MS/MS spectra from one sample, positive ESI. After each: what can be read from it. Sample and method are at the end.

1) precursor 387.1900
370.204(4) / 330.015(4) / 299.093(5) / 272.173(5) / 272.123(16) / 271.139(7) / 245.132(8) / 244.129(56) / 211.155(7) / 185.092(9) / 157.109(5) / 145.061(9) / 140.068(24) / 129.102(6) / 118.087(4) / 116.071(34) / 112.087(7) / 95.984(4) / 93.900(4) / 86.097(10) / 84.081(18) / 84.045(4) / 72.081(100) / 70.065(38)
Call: Ion C16H27N4O7+, likely [M+H]+ of C16H26N4O7; structure open. (p = 0.90). tR 56 s.
Structure candidates for C16H26N4O7 [M+H]+, most likely first: 14% CC(C)C(NC(=O)C(CC(=O)O)NC(=O)CN)C(=O)N1CCCC1C(=O)O (in silico) | 86% not listed
Assigned peaks: 70.065 = C4H8N+ | 72.081 = C4H10N+ | 84.045 = C4H6NO+ | 84.081 = C5H10N+ | 86.097 = C5H12N+ | 112.087 = C5H10N3+ | 116.071 = C5H10NO2+ | 129.102 = C6H13N2O+ | 145.061 = C5H9N2O3+ | 157.109 = C6H13N4O+ | 185.092 = C8H13N2O3+ | 211.155 = C10H19N4O+ (C6H8O6 lost) | 244.129 = C10H18N3O4+ (C6H9NO3 lost) | 271.139 = C11H19N4O4+ (C5H8O3 lost) | 272.123 = C11H18N3O5+ (C5H9NO2 lost)

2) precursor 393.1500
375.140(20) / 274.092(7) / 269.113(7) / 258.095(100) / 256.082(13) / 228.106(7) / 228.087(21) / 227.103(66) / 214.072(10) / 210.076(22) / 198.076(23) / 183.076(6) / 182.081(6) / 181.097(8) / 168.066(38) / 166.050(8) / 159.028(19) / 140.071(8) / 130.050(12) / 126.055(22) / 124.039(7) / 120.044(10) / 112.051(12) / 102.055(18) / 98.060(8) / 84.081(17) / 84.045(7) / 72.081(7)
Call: Ion formula probably C15H25N2O10+. (p = 0.86). tR 21 s.
Assigned peaks: 72.081 = C4H10N+ | 84.045 = C4H6NO+ | 84.081 = C5H10N+ | 98.060 = C5H8NO+ | 102.055 = C4H8NO2+ | 120.044 = C7H6NO+ | 124.039 = C6H6NO2+ | 126.055 = C6H8NO2+ | 130.050 = C5H8NO3+ | 140.071 = C7H10NO2+ | 159.028 = C6H7O5+ | 166.050 = C8H8NO3+ | 168.066 = C8H10NO3+ | 181.097 = C9H13N2O2+ | 182.081 = C9H12NO3+ | 183.076 = C8H11N2O3+ | 198.076 = C9H12NO4+ (C6H13NO6 lost) | 210.076 = C10H12NO4+ (C5H13NO6 lost) | 214.072 = C9H12NO5+ (C6H13NO5 lost) | 227.103 = C10H15N2O4+ (C5H10O6 lost) | 228.087 = C10H14NO5+ (C5H11NO5 lost) | 256.082 = C11H14NO6+ (C4H11NO4 lost) | 269.113 = C12H17N2O5+ (C3H8O5 lost) | 274.092 = C11H16NO7+ (C4H9NO3 lost) | 375.140 = C15H23N2O9+ (H2O lost)

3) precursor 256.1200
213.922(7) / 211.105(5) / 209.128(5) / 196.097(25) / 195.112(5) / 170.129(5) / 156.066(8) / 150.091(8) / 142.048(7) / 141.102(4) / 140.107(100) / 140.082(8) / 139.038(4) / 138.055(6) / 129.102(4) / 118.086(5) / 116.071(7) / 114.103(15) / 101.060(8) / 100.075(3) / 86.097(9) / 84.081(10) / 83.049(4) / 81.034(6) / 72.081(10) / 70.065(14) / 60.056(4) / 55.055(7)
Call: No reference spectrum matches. Formula: undetermined. By mass alone: 140.082 C6H10N3O+, 118.086 C5H12NO2+, 116.071 C5H10NO2+, 86.097 C5H12N+, 84.081 C5H10N+, 81.034 C5H5O+, 72.081 C4H10N+, 70.065 C4H8N+, 55.055 C4H7+. tR 39 s.

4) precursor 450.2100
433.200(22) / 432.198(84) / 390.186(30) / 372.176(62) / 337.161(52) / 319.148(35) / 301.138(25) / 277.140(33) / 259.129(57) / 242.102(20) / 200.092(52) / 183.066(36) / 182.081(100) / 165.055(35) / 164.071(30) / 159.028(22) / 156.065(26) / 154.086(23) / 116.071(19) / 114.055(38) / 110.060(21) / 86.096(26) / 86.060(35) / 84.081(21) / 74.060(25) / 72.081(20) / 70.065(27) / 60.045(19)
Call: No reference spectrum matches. Candidate ion formulas, none certain: C18H32N3O10+, score 0.16. Precursor loses H2O to 432.198. By mass alone: 116.071 C5H10NO2+, 114.055 C5H8NO2+, 86.096 C5H12N+, 86.060 C4H8NO+, 84.081 C5H10N+, 74.060 C3H8NO+, 72.081 C4H10N+, 70.065 C4H8N+, 60.045 C2H6NO+. Commonly read as 86.096 (leucine or isoleucine immonium), 84.081 (lysine or pipecolate immonium), 70.065 (proline immonium), though other structures fit. tR 27 s.

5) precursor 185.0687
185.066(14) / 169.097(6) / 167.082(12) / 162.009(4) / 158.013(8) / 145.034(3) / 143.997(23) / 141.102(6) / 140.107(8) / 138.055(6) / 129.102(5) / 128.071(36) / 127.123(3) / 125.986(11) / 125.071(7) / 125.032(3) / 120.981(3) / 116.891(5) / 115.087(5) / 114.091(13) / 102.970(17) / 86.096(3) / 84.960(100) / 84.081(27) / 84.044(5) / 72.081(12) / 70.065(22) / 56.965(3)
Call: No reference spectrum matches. Formula: undetermined. By mass alone: 72.081 C4H10N+, 70.065 C4H8N+. Commonly read as 70.065 (proline immonium), though other structures fit. tR 16 s.

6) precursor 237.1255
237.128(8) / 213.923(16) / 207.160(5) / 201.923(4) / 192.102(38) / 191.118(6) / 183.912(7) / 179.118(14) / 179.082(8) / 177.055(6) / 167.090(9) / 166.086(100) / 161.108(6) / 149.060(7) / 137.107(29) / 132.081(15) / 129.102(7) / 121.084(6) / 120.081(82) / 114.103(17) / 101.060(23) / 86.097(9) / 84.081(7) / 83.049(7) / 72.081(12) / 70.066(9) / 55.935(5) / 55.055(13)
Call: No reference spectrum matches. Formula: undetermined. By mass alone: 161.108 C10H13N2+, 86.097 C5H12N+, 84.081 C5H10N+, 72.081 C4H10N+, 70.066 C4H8N+, 55.055 C4H7+. tR 58 s.

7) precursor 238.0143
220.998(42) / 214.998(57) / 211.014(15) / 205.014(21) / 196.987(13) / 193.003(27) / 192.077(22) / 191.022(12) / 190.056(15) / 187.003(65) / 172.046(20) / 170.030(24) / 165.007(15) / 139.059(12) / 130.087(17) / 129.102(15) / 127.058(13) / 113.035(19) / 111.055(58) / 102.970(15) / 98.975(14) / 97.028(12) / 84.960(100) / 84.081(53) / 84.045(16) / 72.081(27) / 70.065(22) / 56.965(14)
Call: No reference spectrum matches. Formula: undetermined. By mass alone: 113.035 C4H5N2O2+, 84.045 C4H6NO+. Commonly read as 84.045 (glutamate or glutamine fragment), though other structures fit. tR 20 s.

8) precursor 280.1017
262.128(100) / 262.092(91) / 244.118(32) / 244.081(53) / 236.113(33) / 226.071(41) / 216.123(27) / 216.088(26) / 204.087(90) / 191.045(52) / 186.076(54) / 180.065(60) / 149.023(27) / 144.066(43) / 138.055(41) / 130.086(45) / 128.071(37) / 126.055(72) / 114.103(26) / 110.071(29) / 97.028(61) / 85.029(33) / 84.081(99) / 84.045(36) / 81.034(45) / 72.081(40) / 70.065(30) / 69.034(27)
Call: Ion formula probably C10H18NO8+. (p = 0.53). tR 20 s.
Assigned peaks: 69.034 = C4H5O+ | 70.065 = C4H8N+ | 72.081 = C4H10N+ | 81.034 = C5H5O+ (C5H13NO7 lost) | 84.045 = C4H6NO+ (C6H12O7 lost) | 84.081 = C5H10N+ (C5H8O8 lost) | 85.029 = C4H5O2+ (C6H13NO6 lost) | 97.028 = C5H5O2+ (C5H13NO6 lost) | 126.055 = C6H8NO2+ (C4H10O6 lost) | 128.071 = C6H10NO2+ (C4H8O6 lost) | 130.086 = C6H12NO2+ (C4H6O6 lost) | 138.055 = C7H8NO2+ (C3H10O6 lost) | 144.066 = C6H10NO3+ (C4H8O5 lost) | 149.023 = C8H5O3+ (C2H13NO5 lost) | 180.065 = C9H10NO3+ (CH8O5 lost) | 186.076 = C8H12NO4+ (C2H6O4 lost) | 204.087 = C8H14NO5+ (C2H4O3 lost) | 216.088 = C9H14NO5+ (CH2O2 + H2O lost) | 226.071 = C10H12NO5+ (3 H2O lost) | 236.113 = C9H18NO6+ (CO2 lost) | 244.081 = C10H14NO6+ (2 H2O lost) | 262.092 = C10H16NO7+ (H2O lost)

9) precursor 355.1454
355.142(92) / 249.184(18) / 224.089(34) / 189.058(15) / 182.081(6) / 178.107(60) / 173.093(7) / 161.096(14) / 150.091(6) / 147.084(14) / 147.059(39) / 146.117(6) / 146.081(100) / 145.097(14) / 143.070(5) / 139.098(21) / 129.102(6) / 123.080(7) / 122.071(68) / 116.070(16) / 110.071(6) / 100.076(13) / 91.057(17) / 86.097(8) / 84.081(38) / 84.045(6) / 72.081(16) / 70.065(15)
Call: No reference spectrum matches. Formula: undetermined. By mass alone: 146.081 C6H12NO3+, 116.070 C5H10NO2+, 86.097 C5H12N+, 84.081 C5H10N+, 84.045 C4H6NO+, 72.081 C4H10N+, 70.065 C4H8N+. Commonly read as 84.081 (lysine or pipecolate immonium), though other structures fit. tR 39 s.

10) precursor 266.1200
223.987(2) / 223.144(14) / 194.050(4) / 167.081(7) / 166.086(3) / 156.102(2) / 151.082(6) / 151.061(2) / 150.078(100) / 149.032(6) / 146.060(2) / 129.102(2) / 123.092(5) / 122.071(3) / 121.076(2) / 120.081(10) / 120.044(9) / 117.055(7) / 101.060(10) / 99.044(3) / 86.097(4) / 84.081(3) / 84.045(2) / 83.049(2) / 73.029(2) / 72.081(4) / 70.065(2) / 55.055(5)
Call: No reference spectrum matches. Formula: undetermined. By mass alone: 120.081 C8H10N+. tR 32 s.

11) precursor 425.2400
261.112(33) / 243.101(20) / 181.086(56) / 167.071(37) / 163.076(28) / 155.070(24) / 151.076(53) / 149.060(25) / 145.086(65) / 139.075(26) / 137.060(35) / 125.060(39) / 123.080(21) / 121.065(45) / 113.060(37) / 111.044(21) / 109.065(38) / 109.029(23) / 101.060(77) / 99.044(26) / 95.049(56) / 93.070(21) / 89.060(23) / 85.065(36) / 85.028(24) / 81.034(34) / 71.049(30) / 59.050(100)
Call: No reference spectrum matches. Formula: undetermined. By mass alone: 101.060 C5H9O2+, 93.070 C7H9+, 89.060 C4H9O2+, 85.028 C4H5O2+, 81.034 C5H5O+, 71.049 C4H7O+, 59.050 C3H7O+. Commonly read as 89.060 (polyethylene glycol unit), though other structures fit. tR 35 s.

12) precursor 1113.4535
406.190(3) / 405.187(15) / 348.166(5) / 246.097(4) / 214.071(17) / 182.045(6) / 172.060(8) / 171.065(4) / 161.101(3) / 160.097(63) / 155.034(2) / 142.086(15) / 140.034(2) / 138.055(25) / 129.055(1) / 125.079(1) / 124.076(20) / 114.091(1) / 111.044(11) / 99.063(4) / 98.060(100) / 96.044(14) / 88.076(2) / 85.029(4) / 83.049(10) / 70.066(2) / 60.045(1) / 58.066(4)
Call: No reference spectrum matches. Formula: undetermined. By mass alone: 160.097 C7H14NO3+, 83.049 C5H7O+. tR 25 s.

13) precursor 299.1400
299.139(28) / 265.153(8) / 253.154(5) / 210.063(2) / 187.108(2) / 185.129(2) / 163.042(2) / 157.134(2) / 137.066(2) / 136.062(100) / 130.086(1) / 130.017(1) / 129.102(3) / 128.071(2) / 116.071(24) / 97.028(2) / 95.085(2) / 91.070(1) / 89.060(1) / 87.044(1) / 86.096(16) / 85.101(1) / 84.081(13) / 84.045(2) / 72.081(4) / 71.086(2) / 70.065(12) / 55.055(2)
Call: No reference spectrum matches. Formula: undetermined. By mass alone: 116.071 C5H10NO2+, 86.096 C5H12N+, 84.081 C5H10N+, 70.065 C4H8N+. Commonly read as 86.096 (leucine or isoleucine immonium), though other structures fit. tR 63 s.

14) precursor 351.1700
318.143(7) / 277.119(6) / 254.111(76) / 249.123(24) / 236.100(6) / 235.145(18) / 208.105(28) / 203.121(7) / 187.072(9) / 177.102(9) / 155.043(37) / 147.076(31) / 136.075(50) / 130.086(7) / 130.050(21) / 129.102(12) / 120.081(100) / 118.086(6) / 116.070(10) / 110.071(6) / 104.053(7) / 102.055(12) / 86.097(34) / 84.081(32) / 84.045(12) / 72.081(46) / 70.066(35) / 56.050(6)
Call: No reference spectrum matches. Formula: undetermined. By mass alone: 147.076 C5H11N2O3+, 130.050 C5H8NO3+, 120.081 C8H10N+, 118.086 C5H12NO2+, 116.070 C5H10NO2+, 110.071 C5H8N3+, 102.055 C4H8NO2+, 86.097 C5H12N+, 84.081 C5H10N+, 84.045 C4H6NO+, 72.081 C4H10N+, 70.066 C4H8N+, 56.050 C3H6N+. Commonly read as 120.081 (phenylalanine immonium), 86.097 (leucine or isoleucine immonium), 84.081 (lysine or pipecolate immonium), though other structures fit. tR 38 s.

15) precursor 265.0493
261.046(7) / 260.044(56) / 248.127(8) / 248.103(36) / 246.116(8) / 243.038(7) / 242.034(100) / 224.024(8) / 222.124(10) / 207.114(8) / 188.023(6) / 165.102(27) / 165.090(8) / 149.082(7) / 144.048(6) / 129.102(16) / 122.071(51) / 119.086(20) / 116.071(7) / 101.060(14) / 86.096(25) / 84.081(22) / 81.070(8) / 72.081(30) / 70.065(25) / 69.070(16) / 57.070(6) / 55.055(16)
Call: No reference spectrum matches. Formula: undetermined. By mass alone: 129.102 C6H13N2O+, 116.071 C5H10NO2+, 86.096 C5H12N+, 84.081 C5H10N+, 81.070 C6H9+, 72.081 C4H10N+, 70.065 C4H8N+, 69.070 C5H9+, 57.070 C4H9+, 55.055 C4H7+. Commonly read as 86.096 (leucine or isoleucine immonium), 84.081 (lysine or pipecolate immonium), 70.065 (proline immonium), though other structures fit. tR 47 s.

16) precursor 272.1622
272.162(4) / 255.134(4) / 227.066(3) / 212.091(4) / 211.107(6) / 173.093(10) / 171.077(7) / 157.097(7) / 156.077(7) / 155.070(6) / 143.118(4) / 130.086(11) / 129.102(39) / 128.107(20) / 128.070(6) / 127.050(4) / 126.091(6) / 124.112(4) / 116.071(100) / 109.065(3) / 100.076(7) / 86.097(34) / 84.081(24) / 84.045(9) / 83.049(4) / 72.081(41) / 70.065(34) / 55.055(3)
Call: Ion C12H22N3O4+, likely [M+H]+ of C12H21N3O4; structure open. (p = 0.73). tR 38 s.
Structure candidates for C12H21N3O4 [M+H]+, most likely first: 8% Gly-Val-Pro, CC(C)C(NC(=O)CN)C(=O)N1CCCC1C(=O)O | 3% CCC(C)C(NC(N)=O)C(=O)N1CCCC1C(=O)O (in silico) | 89% not listed
Assigned peaks: 70.065 = C4H8N+ | 72.081 = C4H10N+ | 84.045 = C4H6NO+ (C8H16N2O3 lost) | 84.081 = C5H10N+ (C7H12N2O4 lost) | 86.097 = C5H12N+ (C7H10N2O4 lost) | 100.076 = C5H10NO+ (C7H12N2O3 lost) | 116.071 = C5H10NO2+ (C7H12N2O2 lost) | 126.091 = C7H12NO+ (C5H10N2O3 lost) | 128.070 = C6H10NO2+ (C6H12N2O2 lost) | 128.107 = C7H14NO+ (C5H8N2O3 lost) | 129.102 = C6H13N2O+ (C6H9NO3 lost) | 130.086 = C6H12NO2+ (C6H10N2O2 lost) | 155.070 = C8H11O3+ (C4H11N3O lost) | 156.077 = C6H10N3O2+ (C6H12O2 lost) | 157.097 = C7H13N2O2+ (C5H9NO2 lost) | 171.077 = C7H11N2O3+ (C5H11NO lost) | 173.093 = C7H13N2O3+ (C5H9NO lost) | 211.107 = C10H15N2O3+ (C2H7NO lost) | 272.162 = precursor

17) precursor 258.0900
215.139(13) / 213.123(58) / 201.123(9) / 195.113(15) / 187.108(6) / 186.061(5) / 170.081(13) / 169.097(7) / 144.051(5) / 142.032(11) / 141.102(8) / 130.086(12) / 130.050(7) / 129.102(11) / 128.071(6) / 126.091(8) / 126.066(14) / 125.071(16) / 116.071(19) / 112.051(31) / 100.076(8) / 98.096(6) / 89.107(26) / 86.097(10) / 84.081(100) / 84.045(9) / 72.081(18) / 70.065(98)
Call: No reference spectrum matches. Formula: undetermined. By mass alone: 130.050 C5H8NO3+, 116.071 C5H10NO2+, 98.096 C6H12N+, 89.107 C4H13N2+, 86.097 C5H12N+, 84.081 C5H10N+, 84.045 C4H6NO+, 72.081 C4H10N+, 70.065 C4H8N+. Commonly read as 84.081 (lysine or pipecolate immonium), 70.065 (proline immonium), though other structures fit. tR 21 s.

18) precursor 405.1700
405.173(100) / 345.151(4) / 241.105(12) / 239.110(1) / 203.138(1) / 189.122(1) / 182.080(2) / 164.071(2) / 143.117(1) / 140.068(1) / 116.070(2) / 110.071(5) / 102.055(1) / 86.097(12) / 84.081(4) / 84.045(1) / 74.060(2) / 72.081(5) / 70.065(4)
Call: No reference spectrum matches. Formula: undetermined. By mass alone: 116.070 C5H10NO2+, 102.055 C4H8NO2+, 86.097 C5H12N+, 84.081 C5H10N+, 84.045 C4H6NO+, 74.060 C3H8NO+, 72.081 C4H10N+, 70.065 C4H8N+. Commonly read as 86.097 (leucine or isoleucine immonium), 84.081 (lysine or pipecolate immonium), 70.065 (proline immonium), though other structures fit. tR 37 s.

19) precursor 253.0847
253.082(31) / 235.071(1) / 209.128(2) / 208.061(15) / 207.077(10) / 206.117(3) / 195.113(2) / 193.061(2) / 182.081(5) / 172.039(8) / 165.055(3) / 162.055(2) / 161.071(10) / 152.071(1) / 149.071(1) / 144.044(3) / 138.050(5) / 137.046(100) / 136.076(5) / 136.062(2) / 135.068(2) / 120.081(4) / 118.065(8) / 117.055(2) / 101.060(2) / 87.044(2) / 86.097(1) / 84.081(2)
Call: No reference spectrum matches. Candidate ion formulas, none certain: C11H14ClN4O+, score 0.17. By mass alone: 118.065 C8H8N+. tR 26 s.

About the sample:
Organism: Rattus norvegicus
Instrument: Q Exactive
Preparation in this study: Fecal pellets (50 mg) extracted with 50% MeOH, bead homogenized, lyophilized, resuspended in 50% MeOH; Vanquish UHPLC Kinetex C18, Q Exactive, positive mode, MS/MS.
This injection: material: feces
Data set: ONR RatStudy
